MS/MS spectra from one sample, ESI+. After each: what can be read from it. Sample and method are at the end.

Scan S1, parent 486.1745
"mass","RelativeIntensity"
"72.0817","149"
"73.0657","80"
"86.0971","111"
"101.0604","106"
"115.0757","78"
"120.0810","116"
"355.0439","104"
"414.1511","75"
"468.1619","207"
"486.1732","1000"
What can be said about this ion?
Ranked ion formulas (unconfirmed): C23H29NNaO9+ (87% of fragment height). By mass alone: 120.0810 C8H10N+, 101.0604 C5H9O2+, 86.0971 C5H12N+, 73.0657 C4H9O+, 72.0817 C4H10N+. Possible markers: 120.0810 (phenylalanine immonium), 86.0971 (leucine or isoleucine immonium). Retention time: 4.4 min.

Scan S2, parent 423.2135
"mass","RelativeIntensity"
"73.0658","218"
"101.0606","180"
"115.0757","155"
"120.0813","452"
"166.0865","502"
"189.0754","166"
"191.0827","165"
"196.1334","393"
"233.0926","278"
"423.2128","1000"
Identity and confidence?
Ranked ion formulas (unconfirmed): C21H31N2O7+ (100% of fragment height). The first would be C21H30N2O7 as [M+H]+. Assuming C21H31N2O7+: assigned ions: 233.0926 C12H13N2O3+, 196.1334 C11H18NO2+, 191.0827 C10H11N2O2+, 189.0754 C8H13O5+, 166.0865 C9H12NO2+, 120.0813 C8H10N+, 115.0757 C6H11O2+, 101.0606 C5H9O2+, 73.0658 C4H9O+. Retention time: 4.5 min.

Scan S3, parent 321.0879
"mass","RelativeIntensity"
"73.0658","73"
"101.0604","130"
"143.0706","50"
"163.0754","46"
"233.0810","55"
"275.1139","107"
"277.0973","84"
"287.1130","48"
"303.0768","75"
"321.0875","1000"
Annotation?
By mass alone: 101.0604 C5H9O2+, 73.0658 C4H9O+. Retention time: 4.4 min.

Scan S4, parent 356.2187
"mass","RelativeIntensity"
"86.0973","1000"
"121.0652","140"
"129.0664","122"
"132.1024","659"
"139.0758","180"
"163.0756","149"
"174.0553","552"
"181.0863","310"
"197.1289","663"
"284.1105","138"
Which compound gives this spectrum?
Tentative composition C17H30N3O5+. A better scan would help confirm this. Retention time: 4.3 min.
Fragment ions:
- 86.0973 C5H12N+
- 129.0664 C5H9N2O2+
- 132.1024 C6H14NO2+
- 139.0758 C8H11O2+
- 163.0756 C10H11O2+ (C7H19N3O3 lost)
- 174.0553 C10H8NO2+ (C7H22N2O3 lost)
- 181.0863 C10H13O3+ (C7H17N3O2 lost)
- 197.1289 C10H17N2O2+ (C7H13NO3 lost)

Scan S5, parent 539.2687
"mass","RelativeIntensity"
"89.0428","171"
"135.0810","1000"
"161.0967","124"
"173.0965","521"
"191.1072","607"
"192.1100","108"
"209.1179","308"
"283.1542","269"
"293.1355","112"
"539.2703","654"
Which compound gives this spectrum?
Unassigned. Retention time: 4.5 min.

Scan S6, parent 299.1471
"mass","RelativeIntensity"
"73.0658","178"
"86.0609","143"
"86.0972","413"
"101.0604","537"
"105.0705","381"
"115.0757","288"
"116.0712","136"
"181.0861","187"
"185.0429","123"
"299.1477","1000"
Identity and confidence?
By mass alone: 116.0712 C5H10NO2+, 115.0757 C6H11O2+, 105.0705 C8H9+, 101.0604 C5H9O2+, 86.0972 C5H12N+, 86.0609 C4H8NO+, 73.0658 C4H9O+. Retention time: 4.4 min.

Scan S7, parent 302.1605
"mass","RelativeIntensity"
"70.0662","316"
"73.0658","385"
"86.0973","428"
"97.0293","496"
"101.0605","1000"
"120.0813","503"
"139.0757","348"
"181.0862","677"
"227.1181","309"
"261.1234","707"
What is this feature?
By mass alone: 120.0813 C8H10N+, 101.0605 C5H9O2+, 97.0293 C5H5O2+, 86.0973 C5H12N+, 73.0658 C4H9O+, 70.0662 C4H8N+. Possible markers: 120.0813 (phenylalanine immonium), 86.0973 (leucine or isoleucine immonium), 70.0662 (proline immonium). Retention time: 4.5 min.

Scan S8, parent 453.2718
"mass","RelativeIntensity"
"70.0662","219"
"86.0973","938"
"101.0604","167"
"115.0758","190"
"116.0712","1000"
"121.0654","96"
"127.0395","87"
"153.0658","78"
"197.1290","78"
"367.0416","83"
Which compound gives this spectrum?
Likely formula C22H36N4O6 ([M+H]+, ion C22H37N4O6+). Retention time: 4.5 min.
Fragment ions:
- 70.0662 C4H8N+
- 86.0973 C5H12N+
- 101.0604 C5H9O2+
- 115.0758 C6H11O2+
- 116.0712 C5H10NO2+
- 127.0395 C6H7O3+
- 153.0658 C7H9N2O2+
- 197.1290 C10H17N2O2+

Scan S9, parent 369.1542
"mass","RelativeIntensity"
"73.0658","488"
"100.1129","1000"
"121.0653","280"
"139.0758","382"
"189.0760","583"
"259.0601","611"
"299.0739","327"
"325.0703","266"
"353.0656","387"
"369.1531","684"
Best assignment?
By mass alone: 100.1129 C6H14N+, 73.0658 C4H9O+. Retention time: 4.5 min.

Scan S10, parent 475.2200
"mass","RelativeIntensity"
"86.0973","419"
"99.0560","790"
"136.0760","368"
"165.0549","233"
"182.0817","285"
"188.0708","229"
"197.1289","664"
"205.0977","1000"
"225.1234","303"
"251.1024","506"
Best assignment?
Tentative composition C23H31N4O7+. Retention time: 4.3 min.
Fragment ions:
- 86.0973 C5H12N+
- 99.0560 C4H7N2O+
- 136.0760 C8H10NO+
- 165.0549 C9H9O3+
- 182.0817 C9H12NO3+
- 188.0708 C11H10NO2+
- 197.1289 C10H17N2O2+
- 205.0977 C11H13N2O2+
- 225.1234 C11H17N2O3+
- 251.1024 C12H15N2O4+

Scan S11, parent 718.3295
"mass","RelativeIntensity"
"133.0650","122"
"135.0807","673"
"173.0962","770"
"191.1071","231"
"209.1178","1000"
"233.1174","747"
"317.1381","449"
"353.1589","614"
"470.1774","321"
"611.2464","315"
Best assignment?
Ranked ion formulas (unconfirmed): C33H52NO16+ (94% of fragment height). Retention time: 4.3 min.

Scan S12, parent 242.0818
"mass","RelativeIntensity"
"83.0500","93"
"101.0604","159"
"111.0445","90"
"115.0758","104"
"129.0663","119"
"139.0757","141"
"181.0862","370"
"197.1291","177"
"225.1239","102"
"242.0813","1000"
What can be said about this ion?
By mass alone: 101.0604 C5H9O2+, 83.0500 C5H7O+. Retention time: 4.4 min.

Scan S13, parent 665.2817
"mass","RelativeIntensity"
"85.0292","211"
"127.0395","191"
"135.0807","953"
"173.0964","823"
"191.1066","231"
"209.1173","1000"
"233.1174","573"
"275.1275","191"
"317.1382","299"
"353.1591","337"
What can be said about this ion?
Ranked ion formulas (unconfirmed): C33H45O14+ (94% of fragment height). By mass alone: 127.0395 C6H7O3+, 85.0292 C4H5O2+. Retention time: 4.3 min.

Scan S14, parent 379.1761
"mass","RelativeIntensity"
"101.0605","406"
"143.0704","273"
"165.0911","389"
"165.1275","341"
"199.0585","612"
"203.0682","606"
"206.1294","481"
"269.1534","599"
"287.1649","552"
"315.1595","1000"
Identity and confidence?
By mass alone: 101.0605 C5H9O2+. Retention time: 4.5 min.

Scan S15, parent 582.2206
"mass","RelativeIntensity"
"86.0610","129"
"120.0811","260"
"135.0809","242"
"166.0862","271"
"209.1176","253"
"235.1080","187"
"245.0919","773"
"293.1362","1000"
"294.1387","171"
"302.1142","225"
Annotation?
By mass alone: 120.0811 C8H10N+, 86.0610 C4H8NO+. Possible markers: 120.0811 (phenylalanine immonium). Retention time: 4.5 min.

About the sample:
Source: Fusarium fujikuroi
Acquired on: Q Exactive
This injection: material: culture extract; treatment: conditioned medium of R. solanacearum GMI1000 (ralsolamycin producer); medium: low-nitrogen ICI medium (6 mM NH4NO3)
Data set: Fusarium
